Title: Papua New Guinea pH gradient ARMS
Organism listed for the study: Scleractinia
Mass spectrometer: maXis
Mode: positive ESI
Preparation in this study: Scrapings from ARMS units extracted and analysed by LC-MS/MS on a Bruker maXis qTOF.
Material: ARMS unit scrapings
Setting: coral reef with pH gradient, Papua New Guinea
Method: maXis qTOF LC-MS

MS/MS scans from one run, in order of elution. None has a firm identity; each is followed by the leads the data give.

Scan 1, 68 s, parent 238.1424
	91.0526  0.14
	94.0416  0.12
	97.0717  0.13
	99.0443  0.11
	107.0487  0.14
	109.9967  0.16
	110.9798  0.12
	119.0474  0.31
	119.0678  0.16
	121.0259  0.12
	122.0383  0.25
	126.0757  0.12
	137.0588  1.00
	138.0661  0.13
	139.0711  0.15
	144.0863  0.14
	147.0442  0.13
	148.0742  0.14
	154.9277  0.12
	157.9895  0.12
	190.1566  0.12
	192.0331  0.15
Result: Best ion formula, uncertain: C13H20NO3+. This scan alone may not settle the call. Much of the strong signal is not assigned to this ion.

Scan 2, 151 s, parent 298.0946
	103.0247  0.12
	119.0395  0.07
	119.9554  0.13
	121.0849  0.10 <C5H13O3+>
	136.0604  1.00 <C5H6N5+>
	137.0704  0.14 <C7H9N2O+>
	140.9194  0.12
	143.0013  0.10
	158.0645  0.10 <C7H12NOS+>
	159.9944  0.12
	164.0949  0.14
	180.9994  0.13
	184.9539  0.11
	229.0463  0.10
	231.0718  0.13
	241.8805  0.11
	241.9052  0.10
	254.9088  0.08
	256.9783  0.08
	261.0363  0.11
	280.8854  0.08
	286.0656  0.08
Result: Best ion formula, uncertain: C11H16N5O3S+. This scan alone may not settle the call.
Chance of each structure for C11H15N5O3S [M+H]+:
CSC1C(O)C(CO)OC1n1cnc2c(N)ncnc21: 0.08
5'-methylthioadenosine, CSCC1OC(n2cnc3c(N)ncnc32)C(O)C1O: 0.04
CSC1C(CO)OC(n2cnc3c(N)ncnc32)C1O: 0.03
something else: 0.85

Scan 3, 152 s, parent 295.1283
	115.9654  0.10
	120.0449  0.14 <C7H6NO+>
	120.0811  1.00 <C8H10N+>
	136.0632  0.16
	158.9591  0.21
	164.0932  0.33
	165.9546  0.10
	166.0880  0.17
	176.9368  0.16
	184.9080  0.15
	186.0886  0.13
	186.1224  0.13
	195.0538  0.13 <C12H7N2O+>
	203.9813  0.11
	204.0978  0.16
	209.1124  0.13
	221.0930  0.13 <C11H13N2O3+ loss of C3H6O2>
	224.9358  0.17
	232.0978  0.16 <C13H14NO3+ loss of CH5NO2>
	237.0089  0.12
	247.0773  0.13
	252.0541  0.13
Result: Tentatively Glutamylphenylalanine, NC(CCC(=O)NC(Cc1ccccc1)C(=O)O)C(=O)O (C14H18N2O5, [M+H]+).
Chance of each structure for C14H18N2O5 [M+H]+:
Glutamylphenylalanine, NC(CCC(=O)NC(Cc1ccccc1)C(=O)O)C(=O)O: 0.56
something else: 0.44

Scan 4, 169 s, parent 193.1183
	93.0535  0.17
	96.0559  0.52 <C4H6N3+ loss of C4H7N3>
	104.9567  0.20
	108.0561  0.17 <C5H6N3+ loss of C3H7N3>
	110.0715  0.19 <C5H8N3+ loss of C3H5N3>
	121.0521  0.20 <C5H5N4+ loss of C3H8N2>
	122.0585  0.77
	123.0669  0.22 <C5H7N4+ loss of C3H6N2>
	132.0433  0.21
	134.0463  0.20 <C5H4N5+ loss of C3H9N>
	134.0709  0.19 <C7H8N3+ loss of CH5N3>
	135.0451  0.19
	137.0799  0.86 <C6H9N4+ loss of C2H4N2>
	138.0847  0.18
	148.0582  0.18
	149.0670  1.00
	150.0768  0.55 <C6H8N5+ loss of C2H5N>
	150.1056  0.18
	177.0876  0.86 <C7H9N6+ loss of CH4>
	178.0920  0.67
	191.1080  0.20
	193.1192  0.73 <C8H13N6+ precursor>
Result: Best ion formula, uncertain: C8H13N6+.
Chance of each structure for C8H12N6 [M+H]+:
6-N,8-N,8-N-trimethyl-7H-purine-6,8-diamine, CNc1ncnc2nc(N(C)C)[nH]c12: 0.19
N,3-dimethyl-2-methylimino-7H-purin-6-amine, CN=c1nc(NC)c2nc[nH]c2n1C: 0.13
6-N,6-N,8-N-trimethyl-7H-purine-6,8-diamine, CNc1nc2ncnc(N(C)C)c2[nH]1: 0.09
2-N,6-N,6-N-trimethyl-7H-purine-2,6-diamine, CNc1nc(N(C)C)c2[nH]cnc2n1: 0.05
something else: 0.54

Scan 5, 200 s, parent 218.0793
	103.0552  0.11 <C8H7+>
	105.0721  0.17
	113.0618  0.14
	119.0701  0.10
	120.0842  0.10
	129.0540  0.08 <C6H9O3+ loss of C6H3N>
	130.0652  1.00 <C9H8N+ loss of C3H4O3>
	130.0899  0.14
	131.0654  0.10
	136.0950  0.10
	136.9390  0.08
	140.0469  0.12
	157.0155  0.15
	157.0480  0.12
	158.0587  0.43 <C10H8NO+ loss of C2H4O2>
	159.0018  0.10
	159.0634  0.10
	165.1097  0.10
	182.0775  0.11
	182.1554  0.15
	183.0321  0.15
	207.1285  0.10
Result: Best ion formula, uncertain: C12H12NO3+.

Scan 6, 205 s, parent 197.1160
	92.0618  0.17
	93.0707  0.24 <C7H9+>
	94.0815  0.13
	97.0697  0.14
	105.0697  0.78 <C8H9+ loss of C3H8O3>
	109.0262  0.13
	115.0577  0.14
	116.0642  0.18
	118.0785  0.15
	120.9514  0.14
	125.0232  0.14 <C6H5O3+ loss of C5H12>
	128.0611  0.14
	131.0465  0.14
	133.1020  1.00 <C10H13+ loss of CH2O2 + H2O>
	136.0740  0.15
	137.0601  0.17 <C8H9O2+ loss of C3H8O>
	137.0950  0.15 <C9H13O+ loss of C2H4O2>
	138.0661  0.15
	150.0642  0.14
	153.8989  0.14
	161.0964  0.25 <C11H13O+ loss of 2 H2O>
	174.9700  0.15
Result: Tentatively Loliolide, CC1(C)CC(O)CC2(C)OC(=O)C=C12 (C11H16O3, [M+H]+).
Chance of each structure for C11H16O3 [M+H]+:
Loliolide, CC1(C)CC(O)CC2(C)OC(=O)C=C12: 0.56
something else: 0.44

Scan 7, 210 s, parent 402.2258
	108.0802  0.10 <C7H10N+>
	112.1171  0.11
	119.0810  0.10
	121.0652  0.13 <C8H9O+>
	121.1004  0.11 <C9H13+>
	132.0807  0.10 <C9H10N+>
	150.0888  0.19
	156.0768  0.10
	228.1354  0.18
	230.1625  0.18
	246.1518  0.24
	259.9671  0.12
	260.1340  0.11
	264.1197  0.11 <C14H18NO4+>
	293.1000  0.12
	320.2017  0.11 <C22H26NO+ loss of CH6O4>
	338.2102  0.12 <C22H28NO2+ loss of CH2O2 + H2O>
	356.2187  0.17 <C22H30NO3+ loss of CH2O2>
	366.2054  0.29 <C23H28NO3+ loss of 2 H2O>
	384.2186  1.00 <C23H30NO4+ loss of H2O>
	385.2228  0.24
	402.2218  0.13 <C23H32NO5+ precursor>
Result: C23H32NO5+; most likely C23H31NO5 as [M+H]+. No structure assigned.
Chance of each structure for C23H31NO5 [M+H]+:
C=CC1=CC2C3OC4(CCC(O4)C(C)CC(=O)C3O)CC(O)C3=NCCC32CC1: 0.12
C=CC1=CC2C3OC4(CCC(O4)C(C)CC(O)C3=O)CC(O)C3=NCCC32CC1: 0.04
something else: 0.84

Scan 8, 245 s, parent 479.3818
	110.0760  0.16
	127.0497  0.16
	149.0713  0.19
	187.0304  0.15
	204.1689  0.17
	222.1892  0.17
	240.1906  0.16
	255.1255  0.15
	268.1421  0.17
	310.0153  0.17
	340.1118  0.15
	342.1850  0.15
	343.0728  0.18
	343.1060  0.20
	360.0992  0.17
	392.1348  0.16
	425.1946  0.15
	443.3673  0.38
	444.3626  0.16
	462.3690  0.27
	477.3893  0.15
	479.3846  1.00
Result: Best ion formula, uncertain: C28H51N2O4+. Much of the strong signal is not assigned to this ion.

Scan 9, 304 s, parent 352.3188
	110.1074  0.10
	112.1107  0.09 <C7H14N+>
	117.0706  0.17 <C9H9+>
	119.0874  0.17
	133.1043  0.11
	135.1193  0.09
	144.0864  0.09
	147.1201  0.16
	152.0210  0.11
	157.1028  0.09
	162.1321  0.09
	171.1114  0.13
	181.0987  0.10
	186.1008  0.10
	188.0907  0.09
	195.0732  0.09
	221.0487  0.09
	316.2994  0.09 <C22H38N+ loss of 2 H2O>
	334.3076  1.00 <C22H40NO+ loss of H2O>
	335.3083  0.18
	350.1869  0.10
	352.3216  0.28 <C22H42NO2+ precursor>
Result: Best ion formula, uncertain: C22H42NO2+. This scan alone may not settle the call.

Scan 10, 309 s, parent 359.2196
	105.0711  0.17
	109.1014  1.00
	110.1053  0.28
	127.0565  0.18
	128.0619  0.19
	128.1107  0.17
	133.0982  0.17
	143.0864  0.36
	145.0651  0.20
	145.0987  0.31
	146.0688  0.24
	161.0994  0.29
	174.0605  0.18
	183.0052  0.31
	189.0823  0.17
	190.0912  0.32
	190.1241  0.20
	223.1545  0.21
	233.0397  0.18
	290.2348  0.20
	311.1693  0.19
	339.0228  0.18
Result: Best ion formula, uncertain: C20H32NaO4+. Much of the strong signal is not assigned to this ion.

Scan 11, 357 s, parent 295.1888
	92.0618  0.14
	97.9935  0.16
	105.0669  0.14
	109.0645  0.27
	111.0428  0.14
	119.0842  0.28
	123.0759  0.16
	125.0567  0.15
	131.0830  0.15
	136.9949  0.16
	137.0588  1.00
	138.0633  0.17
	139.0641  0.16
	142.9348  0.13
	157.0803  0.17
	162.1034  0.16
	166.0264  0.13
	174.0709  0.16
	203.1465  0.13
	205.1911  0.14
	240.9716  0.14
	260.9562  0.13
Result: Best ion formula, uncertain: C17H27O4+. Much of the strong signal is not assigned to this ion.

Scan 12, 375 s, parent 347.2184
	105.0710  0.36 <C8H9+>
	108.0881  0.37
	111.0804  0.68 <C7H11O+>
	119.0860  0.49 <C9H11+>
	121.1013  0.38 <C9H13+>
	135.1137  0.52
	137.0611  0.50 <C8H9O2+>
	147.1118  1.00
	153.0668  0.37
	155.0291  0.42 <C5H8NaO4+>
	167.0844  0.42
	169.0965  0.42
	172.0940  0.37
	178.0741  0.37
	187.1118  0.40 <C13H15O+>
	191.0552  0.44
	207.1139  0.36
	215.1089  0.43
	219.1646  0.37
	224.1154  0.38
	235.0640  0.36
	255.1661  0.42
Result: Best ion formula, uncertain: C19H32NaO4+. Another ion of the same compound would help confirm this.

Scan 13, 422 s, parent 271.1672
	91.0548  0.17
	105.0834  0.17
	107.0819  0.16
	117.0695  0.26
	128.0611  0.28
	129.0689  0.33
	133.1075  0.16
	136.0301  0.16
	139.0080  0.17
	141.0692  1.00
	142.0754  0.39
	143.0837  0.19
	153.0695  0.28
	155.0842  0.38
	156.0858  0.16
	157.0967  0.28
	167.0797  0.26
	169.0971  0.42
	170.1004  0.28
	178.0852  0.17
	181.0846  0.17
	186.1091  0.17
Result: Best ion formula, uncertain: C18H23O2+. This scan alone may not settle the call. Much of the strong signal is not assigned to this ion.

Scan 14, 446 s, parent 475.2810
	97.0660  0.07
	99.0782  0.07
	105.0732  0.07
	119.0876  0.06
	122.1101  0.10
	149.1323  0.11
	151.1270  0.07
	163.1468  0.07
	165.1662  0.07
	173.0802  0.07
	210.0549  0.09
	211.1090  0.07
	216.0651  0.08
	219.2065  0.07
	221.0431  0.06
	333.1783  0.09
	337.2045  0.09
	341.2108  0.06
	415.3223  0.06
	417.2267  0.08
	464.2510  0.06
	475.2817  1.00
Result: Best ion formula, uncertain: C29H40NaO4+. Another ion of the same compound would help confirm this.

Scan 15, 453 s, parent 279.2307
	91.0540  0.25 <C7H7+>
	95.0864  1.00 <C7H11+>
	96.0912  0.21
	107.0878  0.37
	109.1024  0.41 <C8H13+>
	110.1060  0.16
	119.0854  0.25 <C9H11+>
	121.1013  0.26 <C9H13+>
	123.1160  0.40 <C9H15+>
	131.0867  0.26 <C10H11+>
	133.1013  0.30 <C10H13+>
	135.1198  0.25
	145.1015  0.12 <C11H13+>
	147.1170  0.26 <C11H15+>
	148.0551  0.13
	149.0982  0.22
	149.1268  0.15
	154.1041  0.16
	159.1180  0.27
	161.1352  0.12
	175.1467  0.12 <C13H19+>
	206.1038  0.13
Result: Best ion formula, uncertain: C18H31O2+. This scan alone may not settle the call.
